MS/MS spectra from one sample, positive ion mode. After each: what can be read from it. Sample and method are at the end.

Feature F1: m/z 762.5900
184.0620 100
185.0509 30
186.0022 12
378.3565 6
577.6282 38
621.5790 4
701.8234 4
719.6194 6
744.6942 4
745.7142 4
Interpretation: Tentative composition C44H81N3O5P+. Another ion of the same compound would help confirm this. Confidence 0.57. Observed at 81.7 min.

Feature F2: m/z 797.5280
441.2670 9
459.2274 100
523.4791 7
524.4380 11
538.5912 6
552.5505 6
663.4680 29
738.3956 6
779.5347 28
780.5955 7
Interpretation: Tentative composition C42H79NaO10P+. This scan alone may not settle the call. Some main peaks are unassigned, so the spectrum may be mixed. Observed at 81.8 min.

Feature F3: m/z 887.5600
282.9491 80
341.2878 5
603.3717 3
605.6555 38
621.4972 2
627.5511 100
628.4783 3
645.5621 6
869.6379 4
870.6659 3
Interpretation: Tentative composition C47H84O13P+. Likely class: Glycerophospholipids. Confidence 0.75. Observed at 81.8 min.

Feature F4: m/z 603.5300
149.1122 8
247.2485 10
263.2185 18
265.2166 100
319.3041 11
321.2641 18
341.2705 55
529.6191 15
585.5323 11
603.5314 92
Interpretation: Ion formula C39H71O4+; adduct and structure open. This scan alone may not settle the call. Observed at 81.9 min.

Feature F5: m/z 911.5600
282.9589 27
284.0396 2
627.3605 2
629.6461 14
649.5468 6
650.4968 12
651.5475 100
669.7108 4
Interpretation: Probably PI 38:3, C47H85O13P, as [M+Na]+. This scan alone may not settle the call. Confidence 0.90. Observed at 81.9 min.

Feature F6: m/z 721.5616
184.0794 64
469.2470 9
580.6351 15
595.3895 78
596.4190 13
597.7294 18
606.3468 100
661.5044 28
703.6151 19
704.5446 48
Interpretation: Tentative composition C42H78N2O5P+. This scan alone may not settle the call. Some main peaks are unassigned, so the spectrum may be mixed. Observed at 82.0 min.

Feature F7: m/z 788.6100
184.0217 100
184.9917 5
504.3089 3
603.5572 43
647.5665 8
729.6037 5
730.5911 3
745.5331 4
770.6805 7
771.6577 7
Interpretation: Tentative composition C44H87NO8P+. This scan alone may not settle the call. Observed at 82.1 min.

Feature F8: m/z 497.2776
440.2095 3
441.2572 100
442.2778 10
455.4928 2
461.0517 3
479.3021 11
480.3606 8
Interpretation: Ion formula C28H43NaO4P+; adduct and structure open. Another ion of the same compound would help confirm this. Observed at 82.1 min.

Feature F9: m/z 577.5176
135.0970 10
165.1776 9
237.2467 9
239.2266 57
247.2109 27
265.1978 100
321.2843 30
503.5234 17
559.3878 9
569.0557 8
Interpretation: Tentative composition C37H69O4+. This scan alone may not settle the call. Some main peaks are unassigned, so the spectrum may be mixed. Observed at 82.4 min.

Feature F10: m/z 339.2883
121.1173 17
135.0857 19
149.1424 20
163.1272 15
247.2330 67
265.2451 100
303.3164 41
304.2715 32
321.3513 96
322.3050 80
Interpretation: Ion formula C21H39O3+; adduct and structure open. This scan alone may not settle the call. Some main peaks are unassigned, so the spectrum may be mixed. Observed at 82.4 min.

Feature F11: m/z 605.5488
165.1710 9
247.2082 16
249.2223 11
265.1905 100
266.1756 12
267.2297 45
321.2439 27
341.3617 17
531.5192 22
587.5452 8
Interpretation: Tentative composition C39H73O4+. This scan alone may not settle the call. Observed at 82.5 min.

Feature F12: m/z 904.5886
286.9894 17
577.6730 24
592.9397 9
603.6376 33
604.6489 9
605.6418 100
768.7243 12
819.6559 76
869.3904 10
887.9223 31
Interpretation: Tentative composition C47H87NO13P+. Observed at 82.5 min.

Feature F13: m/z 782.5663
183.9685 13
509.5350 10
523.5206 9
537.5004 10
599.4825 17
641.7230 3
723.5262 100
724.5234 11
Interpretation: [M+Na]+ of PC 34:1, C42H82NO8P. This scan alone may not settle the call. Confidence 0.90. Observed at 82.6 min.

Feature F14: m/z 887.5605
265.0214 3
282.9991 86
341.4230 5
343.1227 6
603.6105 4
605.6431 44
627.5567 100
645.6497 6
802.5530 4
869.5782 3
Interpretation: Likely formula C47H83O13P ([M+H]+, ion C47H84O13P+). This scan alone may not settle the call. Confidence 0.75. Observed at 82.9 min.

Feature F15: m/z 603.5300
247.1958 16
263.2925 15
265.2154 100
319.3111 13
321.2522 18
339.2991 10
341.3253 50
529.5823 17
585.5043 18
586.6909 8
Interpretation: Ion formula C39H71O4+; adduct and structure open. This scan alone may not settle the call. Observed at 82.9 min.

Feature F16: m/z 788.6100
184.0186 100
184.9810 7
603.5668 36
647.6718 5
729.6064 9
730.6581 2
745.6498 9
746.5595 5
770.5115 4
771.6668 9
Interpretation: Tentative composition C44H87NO8P+. This scan alone may not settle the call. Some main peaks are unassigned, so the spectrum may be mixed. Observed at 83.1 min.

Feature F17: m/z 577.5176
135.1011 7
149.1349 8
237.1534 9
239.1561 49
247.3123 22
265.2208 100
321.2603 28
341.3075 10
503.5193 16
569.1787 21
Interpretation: Losses from the precursor: C2H2O3 to 503.5193. Tentative composition C37H69O4+. This scan alone may not settle the call. Some main peaks are unassigned, so the spectrum may be mixed. Observed at 83.4 min.

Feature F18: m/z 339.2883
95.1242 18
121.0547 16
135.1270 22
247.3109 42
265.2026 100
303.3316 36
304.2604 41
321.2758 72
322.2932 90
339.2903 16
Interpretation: Ion formula C21H39O3+; adduct and structure open. This scan alone may not settle the call. Some main peaks are unassigned, so the spectrum may be mixed. Observed at 83.5 min.

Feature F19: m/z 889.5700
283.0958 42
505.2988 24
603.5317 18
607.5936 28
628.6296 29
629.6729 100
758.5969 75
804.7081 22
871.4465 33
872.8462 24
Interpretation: Tentative composition C47H84O13P+. The selected precursor is its M+2 isotope peak. Observed at 83.5 min.

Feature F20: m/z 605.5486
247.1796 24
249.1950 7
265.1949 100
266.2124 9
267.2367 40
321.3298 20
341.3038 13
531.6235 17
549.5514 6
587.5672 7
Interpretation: Tentative composition C39H73O4+. Confidence 0.59. Observed at 83.6 min.

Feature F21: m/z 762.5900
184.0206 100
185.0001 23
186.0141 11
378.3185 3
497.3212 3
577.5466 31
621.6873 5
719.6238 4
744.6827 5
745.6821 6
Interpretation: Tentative composition C44H81N3O5P+. Another ion of the same compound would help confirm this. Some main peaks are unassigned, so the spectrum may be mixed. Observed at 83.8 min.

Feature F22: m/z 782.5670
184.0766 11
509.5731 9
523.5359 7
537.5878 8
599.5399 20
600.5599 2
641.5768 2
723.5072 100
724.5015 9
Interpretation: Tentative composition C42H82NNaO8P+. This scan alone may not settle the call. Some main peaks are unassigned, so the spectrum may be mixed. Observed at 83.9 min.

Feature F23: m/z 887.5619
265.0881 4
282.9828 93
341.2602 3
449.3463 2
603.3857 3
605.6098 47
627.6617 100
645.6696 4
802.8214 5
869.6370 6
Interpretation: Tentative composition C47H84O13P+. This scan alone may not settle the call. Observed at 83.9 min.

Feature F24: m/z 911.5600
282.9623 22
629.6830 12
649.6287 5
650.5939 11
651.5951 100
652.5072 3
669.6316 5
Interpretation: Probably PI 38:3, C47H85O13P, as [M+Na]+. This scan alone may not settle the call. Confidence 0.90. Observed at 84.1 min.

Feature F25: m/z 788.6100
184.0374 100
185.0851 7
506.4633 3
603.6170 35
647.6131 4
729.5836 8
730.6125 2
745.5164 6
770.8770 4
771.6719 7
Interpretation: Tentative composition C44H87NO8P+. This scan alone may not settle the call. Confidence 0.68. Observed at 84.2 min.

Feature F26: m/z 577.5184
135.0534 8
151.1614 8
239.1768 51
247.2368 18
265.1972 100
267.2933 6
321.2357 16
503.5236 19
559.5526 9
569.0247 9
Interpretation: Ion formula C37H69O4+; adduct and structure open. This scan alone may not settle the call. Observed at 84.5 min.

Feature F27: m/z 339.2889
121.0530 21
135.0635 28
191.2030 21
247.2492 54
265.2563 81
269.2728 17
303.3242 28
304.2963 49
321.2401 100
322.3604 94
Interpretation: Tentative composition C21H39O3+. This scan alone may not settle the call. Some main peaks are unassigned, so the spectrum may be mixed. Observed at 84.6 min.

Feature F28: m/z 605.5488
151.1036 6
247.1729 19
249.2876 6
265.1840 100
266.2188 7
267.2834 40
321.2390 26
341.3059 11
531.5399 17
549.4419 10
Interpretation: Ion formula C39H73O4+; adduct and structure open. This scan alone may not settle the call. Some main peaks are unassigned, so the spectrum may be mixed. Observed at 84.7 min.

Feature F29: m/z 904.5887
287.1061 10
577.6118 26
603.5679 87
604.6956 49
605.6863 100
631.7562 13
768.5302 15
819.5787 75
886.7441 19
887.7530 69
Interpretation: Tentative composition C47H87NO13P+. Observed at 84.7 min.

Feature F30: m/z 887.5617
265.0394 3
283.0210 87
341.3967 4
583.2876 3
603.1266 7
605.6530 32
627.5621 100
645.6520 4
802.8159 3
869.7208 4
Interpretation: A weak lead: PI 38:4, C47H83O13P, [M+H]+. This scan alone may not settle the call. Confidence 0.68. Observed at 85.0 min.

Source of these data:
Organism: Homo sapiens
Acquired on: LTQ Orbitrap Velos
Preparation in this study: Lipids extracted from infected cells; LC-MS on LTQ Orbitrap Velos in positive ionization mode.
This injection: material: cells; time: 36 h post-infection; treatment: icSARS-CoV delta ORF6 mutant infection; method: lipidomics, positive ionization, LTQ Orbitrap Velos; strain: 2B4; dose: MOI 5
Data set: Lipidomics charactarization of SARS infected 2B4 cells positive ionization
Tags: proteomics
